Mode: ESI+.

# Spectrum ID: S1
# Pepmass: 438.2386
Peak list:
105.0742 : 0.059
119.0495 : 0.061 (C8H7O+ (piece *C=Cc1ccc(O)cc1))
147.0439 : 1.000 (C9H7O2+ coumaroyl acylium)
148.0475 : 0.146
204.1002 : 0.744
205.1047 : 0.146
218.1170 : 0.097 (C13H16NO2+ (piece *CCCCNC(=O)C=Cc1ccc(O)cc1))
275.1712 : 0.113
292.2007 : 0.438 (C16H26N3O2+)
293.1979 : 0.082
421.2146 : 0.050
438.2354 : 0.217 (precursor)
$$$$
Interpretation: [M+H]+ of C25H31N3O4, probably Dicoumaroyl Spermidine, O=C(C=Cc1ccc(O)cc1)NCCCCNCCCNC(=O)C=Cc1ccc(O)cc1. Estimated probability 0.78. Eluted at 293 s.
Candidates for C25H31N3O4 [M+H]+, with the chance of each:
Dicoumaroyl Spermidine, O=C(C=Cc1ccc(O)cc1)NCCCCNCCCNC(=O)C=Cc1ccc(O)cc1 0.78
O=C1CC(c2ccc(O)cc2)NCCCN(C(=O)C=Cc2ccc(O)cc2)CCCCN1 0.07
other 0.15

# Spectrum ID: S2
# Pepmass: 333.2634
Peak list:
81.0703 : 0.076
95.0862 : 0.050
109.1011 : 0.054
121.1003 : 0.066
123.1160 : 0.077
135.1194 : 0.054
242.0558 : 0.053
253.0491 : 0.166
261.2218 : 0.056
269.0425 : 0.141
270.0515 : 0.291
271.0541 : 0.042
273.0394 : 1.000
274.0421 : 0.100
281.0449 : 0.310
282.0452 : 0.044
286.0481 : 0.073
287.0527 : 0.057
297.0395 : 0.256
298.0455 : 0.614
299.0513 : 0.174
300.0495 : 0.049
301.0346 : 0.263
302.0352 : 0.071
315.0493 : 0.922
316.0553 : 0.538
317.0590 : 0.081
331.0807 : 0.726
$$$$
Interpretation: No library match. Formula: undetermined. By mass alone: 123.1160 C9H15+, 121.1003 C9H13+, 109.1011 C8H13+, 81.0703 C6H9+. Eluted at 308 s.

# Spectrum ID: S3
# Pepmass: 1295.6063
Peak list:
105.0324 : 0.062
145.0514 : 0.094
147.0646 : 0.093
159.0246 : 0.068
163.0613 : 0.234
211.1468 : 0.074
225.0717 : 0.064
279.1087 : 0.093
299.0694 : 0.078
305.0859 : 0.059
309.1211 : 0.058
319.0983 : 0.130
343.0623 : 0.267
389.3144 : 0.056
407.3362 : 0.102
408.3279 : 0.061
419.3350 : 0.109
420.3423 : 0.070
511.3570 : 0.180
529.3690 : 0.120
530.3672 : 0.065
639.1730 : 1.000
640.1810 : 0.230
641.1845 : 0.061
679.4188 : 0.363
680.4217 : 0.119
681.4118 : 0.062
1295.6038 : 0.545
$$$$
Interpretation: Tentative composition C62H96NaO27+. Much of the strong signal is not assigned to this ion. Eluted at 360 s.

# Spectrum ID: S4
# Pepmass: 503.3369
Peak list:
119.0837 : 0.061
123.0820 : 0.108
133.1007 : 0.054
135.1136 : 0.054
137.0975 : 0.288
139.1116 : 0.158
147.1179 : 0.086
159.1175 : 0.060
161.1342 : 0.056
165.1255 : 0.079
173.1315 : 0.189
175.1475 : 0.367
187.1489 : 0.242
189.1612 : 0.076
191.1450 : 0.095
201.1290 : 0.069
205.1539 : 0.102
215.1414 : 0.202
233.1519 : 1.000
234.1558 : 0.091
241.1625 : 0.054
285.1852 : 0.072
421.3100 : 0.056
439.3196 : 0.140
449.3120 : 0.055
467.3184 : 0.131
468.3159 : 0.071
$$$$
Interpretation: Tentative composition C30H47O6+. This spectrum alone may not be enough to confirm it. Eluted at 363 s.

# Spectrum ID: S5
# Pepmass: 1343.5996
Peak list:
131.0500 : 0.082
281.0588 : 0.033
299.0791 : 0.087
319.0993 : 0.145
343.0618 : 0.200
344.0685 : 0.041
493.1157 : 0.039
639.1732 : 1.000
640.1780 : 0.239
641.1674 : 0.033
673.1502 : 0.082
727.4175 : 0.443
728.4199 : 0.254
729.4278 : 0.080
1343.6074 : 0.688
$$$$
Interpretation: Tentative composition C66H96NaO27+. Another ion of the same compound would help confirm this. Much of the strong signal is not assigned to this ion. Eluted at 373 s.

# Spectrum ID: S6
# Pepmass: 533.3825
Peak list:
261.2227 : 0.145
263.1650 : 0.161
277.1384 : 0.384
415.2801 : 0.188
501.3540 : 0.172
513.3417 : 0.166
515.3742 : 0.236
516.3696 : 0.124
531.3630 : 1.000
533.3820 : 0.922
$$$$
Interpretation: Tentative composition C32H53O6+. Eluted at 405 s.

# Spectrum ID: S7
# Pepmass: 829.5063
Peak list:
235.2057 : 0.050 (C16H27O+)
275.2028 : 0.039
313.2741 : 0.057 (C19H37O3+)
519.2938 : 0.114
551.2759 : 0.045 (C31H39N2O7+)
731.4424 : 0.032 (C38H61N5O9+•)
829.5087 : 1.000 (precursor)
$$$$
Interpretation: Tentatively Telithromycin, CCC1OC(=O)C(C)C(=O)C(C)C(OC2OC(C)CC(N(C)C)C2O)C(C)(OC)CC(C)C(=O)C(C)C2N(CCCCn3cnc(-c4cccnc4)c3)C(=O)OC12C (C43H65N5O10, [M+NH4]+). Estimated probability 0.55. Eluted at 521 s.

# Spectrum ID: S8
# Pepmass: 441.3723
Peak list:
95.0871 : 0.080
107.0837 : 0.042
109.1028 : 0.067
119.0837 : 0.062
121.1022 : 0.103
123.0809 : 0.406 (C8H11O+)
124.0833 : 0.040
125.0949 : 0.056 (C8H13O+)
133.1003 : 0.087 (C10H13+)
135.0785 : 0.056
135.1167 : 0.194 (C10H15+)
137.0943 : 0.047
145.1018 : 0.056 (C11H13+)
147.1168 : 0.210 (C11H15+)
148.1222 : 0.048
151.1112 : 0.054 (C10H15O+)
159.1154 : 0.087
161.1332 : 0.061
163.1476 : 0.066 (C12H19+)
173.1334 : 0.095
189.1638 : 0.420 (C14H21+)
190.1661 : 0.118
201.1635 : 0.200 (C15H21+)
207.1747 : 0.506 (C14H23O+)
208.1751 : 0.093
219.1742 : 1.000 (C15H23O+)
220.1746 : 0.180
441.3722 : 0.371 (precursor)
$$$$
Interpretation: Likely formula C30H48O2 ([M+H]+, ion C30H49O2+). Estimated probability 0.80. Eluted at 536 s.

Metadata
Source given for the study: food metagenome
Mass spectrometer: maXis
Preparation in this study: Ethanol extraction (FoodOmics protocol); C18 reversed-phase UHPLC; Bruker maXis Impact qTOF, positive polarity, MS and MS/MS.
Material: White tea
Extract: ethanol
Method: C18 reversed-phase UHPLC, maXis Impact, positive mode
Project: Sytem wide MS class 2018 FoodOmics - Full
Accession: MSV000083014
